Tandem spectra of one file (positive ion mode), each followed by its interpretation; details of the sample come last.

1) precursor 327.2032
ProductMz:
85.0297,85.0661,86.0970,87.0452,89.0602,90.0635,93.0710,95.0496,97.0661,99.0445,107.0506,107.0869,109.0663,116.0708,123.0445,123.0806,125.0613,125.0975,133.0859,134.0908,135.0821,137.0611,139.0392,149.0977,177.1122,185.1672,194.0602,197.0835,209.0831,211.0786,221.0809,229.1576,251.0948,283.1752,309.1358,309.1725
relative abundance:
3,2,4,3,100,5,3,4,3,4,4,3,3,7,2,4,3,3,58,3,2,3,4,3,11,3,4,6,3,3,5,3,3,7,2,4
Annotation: [M+H]+ of C14H30O8, probably heptaethylene glycol, OCCOCCOCCOCCOCCOCCOCCO. Likely class: Organooxygen compounds. RT = 1.8 min.
Ranked candidates for C14H30O8 [M+H]+: heptaethylene glycol, OCCOCCOCCOCCOCCOCCOCCO (89%); not listed (11%)
Peaks: m/z 89.0602 C4H9O2+; m/z 95.0496 C6H7O+; m/z 99.0445 C5H7O2+; m/z 177.1122 C8H17O4+; m/z 283.1752 C12H27O7+

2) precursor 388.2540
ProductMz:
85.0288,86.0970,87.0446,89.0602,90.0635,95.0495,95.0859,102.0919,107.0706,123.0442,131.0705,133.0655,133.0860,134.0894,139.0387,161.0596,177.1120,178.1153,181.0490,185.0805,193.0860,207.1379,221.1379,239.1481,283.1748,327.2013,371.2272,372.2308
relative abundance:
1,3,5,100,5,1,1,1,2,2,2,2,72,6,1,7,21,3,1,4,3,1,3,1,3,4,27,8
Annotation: [M+NH4]+ of C16H34O9, probably Octaethylene glycol, OCCOCCOCCOCCOCCOCCOCCOCCO. Likely class: Organooxygen compounds. RT = 1.8 min.
Ranked candidates for C16H34O9 [M+NH4]+: Octaethylene glycol, OCCOCCOCCOCCOCCOCCOCCOCCO (89%); not listed (11%)
Peaks: m/z 87.0446 C4H7O2+; m/z 89.0602 C4H9O2+; m/z 161.0596 C10H9O2+; m/z 177.1120 C8H17O4+; m/z 371.2272 C16H35O9+

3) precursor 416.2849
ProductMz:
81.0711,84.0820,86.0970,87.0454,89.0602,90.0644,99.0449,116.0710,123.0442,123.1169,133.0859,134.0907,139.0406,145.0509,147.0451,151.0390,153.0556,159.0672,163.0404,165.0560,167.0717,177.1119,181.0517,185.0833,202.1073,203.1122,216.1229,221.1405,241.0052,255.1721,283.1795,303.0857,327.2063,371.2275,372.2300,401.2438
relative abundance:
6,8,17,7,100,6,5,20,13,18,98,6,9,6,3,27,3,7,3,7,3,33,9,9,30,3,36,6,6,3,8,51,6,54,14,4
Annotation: Ion formula probably C18H42NO9+. Likely class: Organooxygen compounds. This scan alone may not settle the call. RT = 1.8 min.
Peaks: m/z 89.0602 C4H9O2+; m/z 99.0449 C5H7O2+; m/z 123.0442 C7H7O2+; m/z 123.1169 C9H15+; m/z 151.0390 C8H7O3+; m/z 177.1119 C8H17O4+; m/z 202.1073 C9H16NO4+; m/z 216.1229 C10H18NO4+; m/z 371.2275 C16H35O9+

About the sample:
Source given for the study: environmental samples
Mass spectrometer: Q-Exactive
Preparation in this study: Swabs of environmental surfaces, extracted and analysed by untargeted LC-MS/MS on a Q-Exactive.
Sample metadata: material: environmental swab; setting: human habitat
Study: MS Human Habitat Group 2
Repository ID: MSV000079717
